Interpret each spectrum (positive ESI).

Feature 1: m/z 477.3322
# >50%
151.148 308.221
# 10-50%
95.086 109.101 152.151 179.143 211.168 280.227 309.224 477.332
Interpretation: By mass alone: 151.148 C11H19+, 109.101 C8H13+, 95.086 C7H11+. Formula candidates: C27H45N2O5+ 0.38. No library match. RT = 11.0 min

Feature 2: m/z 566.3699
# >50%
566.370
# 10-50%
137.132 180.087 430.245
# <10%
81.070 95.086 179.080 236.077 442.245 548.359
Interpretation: Precursor loses H2O to 548.359. Formula candidates: C31H52NO8+ 0.86; C29H53NNaO8+ 0.08. The first would be C31H51NO8 as [M+H]+. If C31H52NO8+: peaks explained: 548.359 C31H50NO7+, 442.245 C22H36NO8+, 430.245 C21H36NO8+, 236.077 C8H14NO7+, 180.087 C6H14NO5+, 95.086 C7H11+, 81.070 C6H9+. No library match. RT = 11.1 min

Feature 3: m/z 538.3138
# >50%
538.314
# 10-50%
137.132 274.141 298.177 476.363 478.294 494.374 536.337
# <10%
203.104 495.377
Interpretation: The ion is C30H45NNaO6+. Another ion of the same compound would help confirm this. RT = 11.1 min.
Peaks: 538.314 = precursor; 298.177 = C17H25NNaO2+; 274.141 = C14H21NNaO3+; 203.104 = C11H16NaO2+

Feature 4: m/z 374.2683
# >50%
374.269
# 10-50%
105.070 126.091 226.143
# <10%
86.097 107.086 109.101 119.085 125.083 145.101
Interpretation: C23H36NO3+; most likely C23H35NO3 as [M+H]+. No structure assigned. RT = 11.2 min.
Peaks: 374.269 = precursor; 226.143 = C12H20NO3+; 145.101 = C11H13+; 126.091 = C7H12NO+; 119.085 = C9H11+; 109.101 = C8H13+; 107.086 = C8H11+; 105.070 = C8H9+; 86.097 = C5H12N+

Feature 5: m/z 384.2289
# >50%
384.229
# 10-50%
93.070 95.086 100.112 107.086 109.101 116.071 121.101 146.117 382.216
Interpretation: By mass alone: 116.071 C5H10NO2+, 109.101 C8H13+, 107.086 C8H11+, 100.112 C6H14N+, 95.086 C7H11+, 93.070 C7H9+. Formula candidates: C22H30N3O3+ 0.20; C20H35NO4P+ 0.12. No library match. RT = 11.4 min

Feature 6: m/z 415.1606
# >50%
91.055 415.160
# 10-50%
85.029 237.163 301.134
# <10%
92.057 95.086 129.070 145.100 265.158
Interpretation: Precursor loses C12H20O10 to 91.055. By mass alone: 129.070 C10H9+, 95.086 C7H11+, 91.055 C7H7+, 85.029 C4H5O2+. Commonly read as 91.055 (benzyl or tropylium), though other structures fit. No formula scored well. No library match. RT = 11.5 min

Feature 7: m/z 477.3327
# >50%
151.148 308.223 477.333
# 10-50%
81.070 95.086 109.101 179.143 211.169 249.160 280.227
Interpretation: Tentative composition C30H46NaO3+. Another ion of the same compound would help confirm this. RT = 11.6 min.
Peaks: 477.333 = precursor; 211.169 = C13H23O2+; 179.143 = C12H19O+; 151.148 = C11H19+; 109.101 = C8H13+; 95.086 = C7H11+; 81.070 = C6H9+

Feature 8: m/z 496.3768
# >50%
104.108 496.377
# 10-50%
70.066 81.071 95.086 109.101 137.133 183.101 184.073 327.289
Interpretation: Tentatively the lipid LPC O-17:0 (C25H54NO6P, [M+H]+). A better scan would help confirm this. RT = 11.6 min.
Peaks: 496.377 = precursor; 327.289 = C20H39O3+; 184.073 = C5H15NO4P+; 183.101 = C10H15O3+; 109.101 = C8H13+; 104.108 = C5H14NO+; 95.086 = C7H11+; 81.071 = C6H9+; 70.066 = C4H8N+

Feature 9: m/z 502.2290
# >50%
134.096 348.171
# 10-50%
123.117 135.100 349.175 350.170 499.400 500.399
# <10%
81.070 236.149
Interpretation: By mass alone: 134.096 C9H12N+, 81.070 C6H9+. No formula scored well. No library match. RT = 11.6 min

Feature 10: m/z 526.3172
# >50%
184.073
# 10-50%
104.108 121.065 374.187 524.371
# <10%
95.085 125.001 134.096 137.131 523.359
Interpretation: By mass alone: 134.096 C9H12N+, 104.108 C5H14NO+, 95.085 C7H11+. No formula scored well. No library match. RT = 11.7 min

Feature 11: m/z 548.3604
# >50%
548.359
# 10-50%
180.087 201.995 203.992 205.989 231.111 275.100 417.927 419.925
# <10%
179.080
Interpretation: Formula candidates: C28H54NO7S+ 0.08. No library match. RT = 11.7 min

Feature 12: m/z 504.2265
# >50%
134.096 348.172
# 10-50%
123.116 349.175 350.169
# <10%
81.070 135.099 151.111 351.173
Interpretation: By mass alone: 134.096 C9H12N+. No formula scored well. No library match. RT = 11.8 min

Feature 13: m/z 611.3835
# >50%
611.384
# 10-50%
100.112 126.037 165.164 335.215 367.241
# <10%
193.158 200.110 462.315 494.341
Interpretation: [M+H]+ of C31H54N4O6S; probably CCCC(CCC(C)C1OC(=O)C(C)NC(=O)C(C(C)CC)N(C)C(=O)C2(C)CSC(=N2)C(C)NC(=O)C1(C)C)OC or a near isomer. RT = 11.9 min.
Structure candidates for C31H54N4O6S [M+H]+, most likely first: 0.75 CCCC(CCC(C)C1OC(=O)C(C)NC(=O)C(C(C)CC)N(C)C(=O)C2(C)CSC(=N2)C(C)NC(=O)C1(C)C)OC; 0.25 other
Peaks: 611.384 = precursor; 494.341 = C27H48N3O3S+; 462.315 = C26H44N3O2S+; 367.241 = C20H35N2O2S+; 200.110 = C10H18NOS+; 193.158 = C13H21O+; 165.164 = C12H21+; 126.037 = C6H8NS+; 100.112 = C6H14N+

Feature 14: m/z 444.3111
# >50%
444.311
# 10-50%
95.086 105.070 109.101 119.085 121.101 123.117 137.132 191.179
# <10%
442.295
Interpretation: C27H42NO4+; most likely C27H41NO4 as [M+H]+. No structure assigned. RT = 12.1 min.
Peaks: 444.311 = precursor; 191.179 = C14H23+; 119.085 = C9H11+; 109.101 = C8H13+; 105.070 = C8H9+; 95.086 = C7H11+

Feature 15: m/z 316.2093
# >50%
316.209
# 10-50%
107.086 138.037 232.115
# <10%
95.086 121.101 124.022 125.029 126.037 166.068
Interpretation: Tentative composition C20H30NS+. RT = 12.1 min.
Peaks: 316.209 = precursor; 232.115 = C14H18NS+; 166.068 = C9H12NS+; 138.037 = C7H8NS+; 126.037 = C6H8NS+; 124.022 = C6H6NS+; 107.086 = C8H11+; 95.086 = C7H11+

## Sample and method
Source: Tethya (sponge)
Study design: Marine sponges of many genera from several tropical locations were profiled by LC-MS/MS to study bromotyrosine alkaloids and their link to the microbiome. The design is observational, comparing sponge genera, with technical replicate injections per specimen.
Sample metadata: extract: dichloromethane-methanol (1:1); material: frozen sponge tissue; method: C18 reversed phase, positive ESI, Bruker ImpactII Qq-TOF; setting: Solomon Islands
Title: Mass spec data for marine sponges of disparate phylogeny
MassIVE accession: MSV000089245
